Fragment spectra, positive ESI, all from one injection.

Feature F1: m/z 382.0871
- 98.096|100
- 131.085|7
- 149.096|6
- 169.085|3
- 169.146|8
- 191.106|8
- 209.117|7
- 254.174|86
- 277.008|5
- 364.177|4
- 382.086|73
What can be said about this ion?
By mass alone: 149.096 C10H13O+, 131.085 C10H11+, 98.096 C6H12N+. It comes off at 4.6 min.

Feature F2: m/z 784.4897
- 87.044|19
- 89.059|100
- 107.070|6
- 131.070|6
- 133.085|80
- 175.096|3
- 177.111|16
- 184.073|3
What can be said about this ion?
[M+NH4]+ of C34H70O18, probably HO-PEG17-OH, OCCOCCOCCOCCOCCOCCOCCOCCOCCOCCOCCOCCOCCOCCOCCOCCOCCO. Class: Organooxygen compounds. Estimated probability 0.87. It comes off at 4.6 min.
Ranked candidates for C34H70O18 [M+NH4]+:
  HO-PEG17-OH, OCCOCCOCCOCCOCCOCCOCCOCCOCCOCCOCCOCCOCCOCCOCCOCCOCCO, p=0.87
  not listed, p=0.13
Fragment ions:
  177.111 C8H17O4+
  133.085 C6H13O3+
  131.070 C6H11O3+
  107.070 C4H11O3+
  89.059 C4H9O2+
  87.044 C4H7O2+

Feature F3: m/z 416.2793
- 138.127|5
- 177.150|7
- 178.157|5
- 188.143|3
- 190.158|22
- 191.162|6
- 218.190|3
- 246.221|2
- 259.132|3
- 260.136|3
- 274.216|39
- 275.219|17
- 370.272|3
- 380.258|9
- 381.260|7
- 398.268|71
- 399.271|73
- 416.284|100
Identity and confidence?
Losses from the precursor: H2O to 398.268, 2 H2O to 380.258. By mass alone: 138.127 C9H16N+. It comes off at 4.7 min.

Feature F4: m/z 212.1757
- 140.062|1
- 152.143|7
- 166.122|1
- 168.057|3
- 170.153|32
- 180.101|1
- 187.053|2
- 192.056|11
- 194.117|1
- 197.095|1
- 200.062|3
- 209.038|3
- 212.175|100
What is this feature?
Best ion formula, uncertain: C11H22N3O+. Estimated probability 0.63. It comes off at 4.7 min.
Fragment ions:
  212.175 C11H22N3O+ precursor
  170.153 C10H20NO+ loss of CH2N2
  152.143 C10H18N+ loss of CH4N2O

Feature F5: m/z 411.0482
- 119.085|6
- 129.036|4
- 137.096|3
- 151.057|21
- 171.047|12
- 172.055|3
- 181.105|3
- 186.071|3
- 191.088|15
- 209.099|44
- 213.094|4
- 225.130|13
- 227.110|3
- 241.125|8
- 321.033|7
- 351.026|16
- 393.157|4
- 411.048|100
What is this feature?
Ranked ion formulas (unconfirmed): C16H20BrN4O2S+ (score 0.34, explains 65%). Losses from the precursor: C2H4O2 to 351.026. By mass alone: 137.096 C9H13O+, 119.085 C9H11+. It comes off at 4.7 min.

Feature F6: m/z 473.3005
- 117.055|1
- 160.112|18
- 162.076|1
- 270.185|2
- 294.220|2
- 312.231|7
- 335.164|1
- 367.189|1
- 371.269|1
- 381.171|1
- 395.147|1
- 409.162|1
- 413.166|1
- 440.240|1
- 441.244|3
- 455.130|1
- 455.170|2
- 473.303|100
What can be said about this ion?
Ranked ion formulas (unconfirmed): C27H41N2O5+ (score 0.26, explains 44%). By mass alone: 160.112 C11H14N+, 117.055 C5H9O3+. It comes off at 4.7 min.

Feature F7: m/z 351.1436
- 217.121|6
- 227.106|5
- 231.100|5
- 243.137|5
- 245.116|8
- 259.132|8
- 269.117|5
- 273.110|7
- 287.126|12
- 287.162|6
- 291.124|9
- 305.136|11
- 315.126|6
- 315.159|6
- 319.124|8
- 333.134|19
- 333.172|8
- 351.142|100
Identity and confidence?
C18H23O7+; most likely C18H22O7 as [M+H]+. No structure assigned. It comes off at 4.8 min.

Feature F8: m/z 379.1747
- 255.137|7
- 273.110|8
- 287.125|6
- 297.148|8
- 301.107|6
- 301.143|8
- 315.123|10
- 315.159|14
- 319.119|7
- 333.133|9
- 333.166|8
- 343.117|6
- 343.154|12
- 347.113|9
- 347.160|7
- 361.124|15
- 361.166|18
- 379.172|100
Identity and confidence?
Composition C20H27O7+; not identified further. A better scan would help confirm this. It comes off at 4.8 min.

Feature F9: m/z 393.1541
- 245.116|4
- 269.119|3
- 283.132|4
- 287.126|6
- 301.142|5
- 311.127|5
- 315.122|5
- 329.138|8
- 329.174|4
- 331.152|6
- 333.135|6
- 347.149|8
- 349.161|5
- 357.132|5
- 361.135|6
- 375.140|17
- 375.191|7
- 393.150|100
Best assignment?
Losses from the precursor: 2 H2O to 357.132, CH2O2 + H2O to 329.138. It comes off at 4.8 min.

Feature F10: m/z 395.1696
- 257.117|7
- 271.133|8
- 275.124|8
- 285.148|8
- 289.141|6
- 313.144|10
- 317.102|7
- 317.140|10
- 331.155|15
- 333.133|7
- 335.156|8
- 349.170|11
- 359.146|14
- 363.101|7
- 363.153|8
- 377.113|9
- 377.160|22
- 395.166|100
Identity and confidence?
Composition C20H27O8+; not identified further. It comes off at 4.8 min.

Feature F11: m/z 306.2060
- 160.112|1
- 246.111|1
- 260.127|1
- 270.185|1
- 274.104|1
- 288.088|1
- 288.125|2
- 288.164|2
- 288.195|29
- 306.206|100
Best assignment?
C18H28NO3+; most likely C18H27NO3 as [M+H]+. No structure assigned. Estimated probability 0.89. It comes off at 4.8 min.
Ranked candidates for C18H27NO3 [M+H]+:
  Preubetain E, CN1C(CCCCCC(=O)O)CC(O)C1Cc1ccccc1, p=0.10
  CCCCCC(O)C=CCNC(Cc1ccccc1)C(=O)O, p=0.03
  CC(CCC(=O)O)C1CCC2C3CCC(=O)NC3=CCC12C, p=0.03
  not listed, p=0.84
Fragment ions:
  306.206 C18H28NO3+ precursor
  288.195 C18H26NO2+ loss of H2O

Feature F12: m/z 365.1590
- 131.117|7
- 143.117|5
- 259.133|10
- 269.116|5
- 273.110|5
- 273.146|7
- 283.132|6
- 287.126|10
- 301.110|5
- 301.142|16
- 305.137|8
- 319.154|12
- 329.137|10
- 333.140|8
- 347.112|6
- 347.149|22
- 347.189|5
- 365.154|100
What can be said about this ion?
Losses from the precursor: 2 H2O to 329.137, C2H4O2 to 305.137, CH2O2 + H2O to 301.142. By mass alone: 143.117 C7H15N2O+, 131.117 C6H15N2O+. It comes off at 4.8 min.

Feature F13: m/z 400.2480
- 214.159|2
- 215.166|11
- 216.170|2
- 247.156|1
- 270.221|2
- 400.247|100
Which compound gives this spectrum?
Best ion formula, uncertain: C24H34NO4+. A better scan would help confirm this. Estimated probability 0.79. It comes off at 4.8 min.
Fragment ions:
  400.247 C24H34NO4+ precursor
  270.221 C19H28N+
  215.166 C15H21N+•
  214.159 C15H20N+

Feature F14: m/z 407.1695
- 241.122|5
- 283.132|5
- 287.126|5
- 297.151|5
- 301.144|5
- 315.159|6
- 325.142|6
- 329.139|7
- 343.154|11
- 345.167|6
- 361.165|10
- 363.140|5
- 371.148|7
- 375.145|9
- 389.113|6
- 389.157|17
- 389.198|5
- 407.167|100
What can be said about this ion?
C21H27O8+; most likely C21H26O8 as [M+H]+. No structure assigned. Estimated probability 0.78. It comes off at 4.9 min.
Fragment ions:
  407.167 C21H27O8+ precursor
  389.157 C21H25O7+ loss of H2O
  371.148 C21H23O6+ loss of 2 H2O
  345.167 C20H25O5+ loss of CH2O3
  343.154 C20H23O5+ loss of CH2O2 + H2O
  325.142 C20H21O4+ loss of CH6O4
  315.159 C19H23O4+ loss of C2H4O4
  283.132 C18H19O3+
  241.122 C16H17O2+

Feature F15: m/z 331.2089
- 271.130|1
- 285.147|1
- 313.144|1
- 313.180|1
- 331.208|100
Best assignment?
Composition C15H32NaO6+; not identified further. Another ion of the same compound would help confirm this. It comes off at 4.9 min.

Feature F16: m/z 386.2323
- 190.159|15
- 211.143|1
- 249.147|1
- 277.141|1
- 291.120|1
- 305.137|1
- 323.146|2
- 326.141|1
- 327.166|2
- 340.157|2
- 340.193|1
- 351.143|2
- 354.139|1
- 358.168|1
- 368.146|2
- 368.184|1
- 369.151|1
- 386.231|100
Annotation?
Best ion formula, uncertain: C23H32NO4+. Estimated probability 0.53. It comes off at 5.0 min.
Fragment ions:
  386.231 C23H32NO4+ precursor
  249.147 C15H21O3+
  190.159 C13H20N+

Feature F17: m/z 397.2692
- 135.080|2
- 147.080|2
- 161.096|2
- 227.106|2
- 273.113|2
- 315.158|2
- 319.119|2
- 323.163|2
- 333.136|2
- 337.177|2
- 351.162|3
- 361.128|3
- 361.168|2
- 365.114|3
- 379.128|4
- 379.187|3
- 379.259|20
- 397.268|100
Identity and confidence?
Best ion formula, uncertain: C21H37N2O5+. A better scan would help confirm this. It comes off at 5.0 min.

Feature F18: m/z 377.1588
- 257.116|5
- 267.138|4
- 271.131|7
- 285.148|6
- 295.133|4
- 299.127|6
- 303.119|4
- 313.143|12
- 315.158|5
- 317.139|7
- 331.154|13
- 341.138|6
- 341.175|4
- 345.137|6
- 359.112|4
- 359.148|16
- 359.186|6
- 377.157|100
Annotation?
C20H25O7+; most likely C20H24O7 as [M+H]+. No structure assigned. Estimated probability 0.78. It comes off at 5.0 min.
Fragment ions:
  377.157 C20H25O7+ precursor
  359.148 C20H23O6+ loss of H2O
  315.158 C19H23O4+ loss of CH2O3
  313.143 C19H21O4+ loss of CH2O2 + H2O
  299.127 C18H19O4+ loss of C2H6O3
  295.133 C19H19O3+ loss of CH6O4
  285.148 C18H21O3+ loss of C2H4O4
  271.131 C17H19O3+
  267.138 C18H19O2+
  257.116 C16H17O3+

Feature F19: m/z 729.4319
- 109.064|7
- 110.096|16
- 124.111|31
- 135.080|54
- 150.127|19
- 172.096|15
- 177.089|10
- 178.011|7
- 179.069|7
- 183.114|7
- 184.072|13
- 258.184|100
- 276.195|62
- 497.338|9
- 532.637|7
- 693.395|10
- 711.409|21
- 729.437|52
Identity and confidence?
By mass alone: 150.127 C10H16N+, 135.080 C9H11O+, 124.111 C8H14N+, 110.096 C7H12N+, 109.064 C7H9O+. It comes off at 5.1 min.

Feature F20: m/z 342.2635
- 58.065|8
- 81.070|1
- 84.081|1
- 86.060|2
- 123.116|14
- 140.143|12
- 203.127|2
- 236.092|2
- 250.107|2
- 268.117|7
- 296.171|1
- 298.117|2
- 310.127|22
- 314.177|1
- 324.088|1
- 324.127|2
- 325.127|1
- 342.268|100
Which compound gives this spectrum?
By mass alone: 140.143 C9H18N+, 123.116 C9H15+, 86.060 C4H8NO+, 84.081 C5H10N+, 58.065 C3H8N+. It comes off at 5.1 min.

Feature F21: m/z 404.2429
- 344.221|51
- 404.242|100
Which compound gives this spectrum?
Composition C23H34NO5+; not identified further. A better scan would help confirm this. Estimated probability 0.97. It comes off at 5.2 min.
Fragment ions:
  404.242 C23H34NO5+ precursor
  344.221 C21H30NO3+ loss of C2H4O2

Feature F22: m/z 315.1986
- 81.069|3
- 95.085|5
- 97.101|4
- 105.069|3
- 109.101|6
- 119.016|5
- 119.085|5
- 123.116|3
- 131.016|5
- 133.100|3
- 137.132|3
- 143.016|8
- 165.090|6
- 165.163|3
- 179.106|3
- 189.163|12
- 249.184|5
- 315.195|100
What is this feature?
Ranked ion formulas (unconfirmed): C17H31O3S+ (score 0.68, explains 96%). If C17H31O3S+: main product ions: 249.184 C16H25O2+, 189.163 C14H21+, 179.106 C11H15O2+, 165.163 C12H21+, 165.090 C10H13O2+, 143.016 C6H7O2S+, 137.132 C10H17+, 133.100 C10H13+, 131.016 C5H7O2S+, 123.116 C9H15+, 119.085 C9H11+, 119.016 C4H7O2S+, 109.101 C8H13+, 105.069 C8H9+, 97.101 C7H13+, 95.085 C7H11+, 81.069 C6H9+. It comes off at 5.2 min.

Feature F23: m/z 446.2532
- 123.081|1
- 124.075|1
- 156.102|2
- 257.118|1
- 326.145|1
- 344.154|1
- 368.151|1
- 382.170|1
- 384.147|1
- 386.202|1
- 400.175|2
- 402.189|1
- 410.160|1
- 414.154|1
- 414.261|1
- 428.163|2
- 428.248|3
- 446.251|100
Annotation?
Best ion formula, uncertain: C25H36NO6+. A better scan would help confirm this. It comes off at 5.2 min.

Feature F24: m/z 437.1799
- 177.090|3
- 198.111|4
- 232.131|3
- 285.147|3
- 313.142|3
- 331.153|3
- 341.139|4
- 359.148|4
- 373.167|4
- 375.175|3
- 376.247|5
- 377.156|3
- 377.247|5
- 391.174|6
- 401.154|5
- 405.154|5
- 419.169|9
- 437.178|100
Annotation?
C22H29O9+; most likely C22H28O9 as [M+H]+. No structure assigned. Estimated probability 0.79. It comes off at 5.3 min.
Fragment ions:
  437.178 C22H29O9+ precursor
  419.169 C22H27O8+ loss of H2O
  405.154 C21H25O8+ loss of CH4O
  391.174 C21H27O7+ loss of CH2O2
  359.148 C20H23O6+ loss of C2H6O3
  331.153 C19H23O5+
  313.142 C19H21O4+
  285.147 C18H21O3+
  177.090 C11H13O2+

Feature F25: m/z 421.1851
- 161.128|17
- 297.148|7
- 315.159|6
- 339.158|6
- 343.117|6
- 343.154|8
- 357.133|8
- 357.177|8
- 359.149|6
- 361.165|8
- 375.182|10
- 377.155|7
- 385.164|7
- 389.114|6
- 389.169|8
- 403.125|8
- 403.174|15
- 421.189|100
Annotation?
Losses from the precursor: H2O to 403.174, 2 H2O to 385.164. By mass alone: 161.128 C7H17N2O2+. It comes off at 5.3 min.

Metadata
Source given for the study: environmental samples
Mass spectrometer: LTQ Orbitrap Elite
Study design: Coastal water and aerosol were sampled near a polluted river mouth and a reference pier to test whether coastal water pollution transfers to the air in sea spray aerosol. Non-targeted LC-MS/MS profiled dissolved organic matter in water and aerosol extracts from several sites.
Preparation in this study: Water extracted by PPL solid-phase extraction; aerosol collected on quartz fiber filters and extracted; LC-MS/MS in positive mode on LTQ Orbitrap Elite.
Sample: latitude and longitude as deposited: 32.58 N, 117.13 W; material: seawater or river water; method: LC-MS/MS positive mode, LTQ Orbitrap Elite; site: Imperial Beach; setting: surf zone; extract: PPL solid-phase extraction
Data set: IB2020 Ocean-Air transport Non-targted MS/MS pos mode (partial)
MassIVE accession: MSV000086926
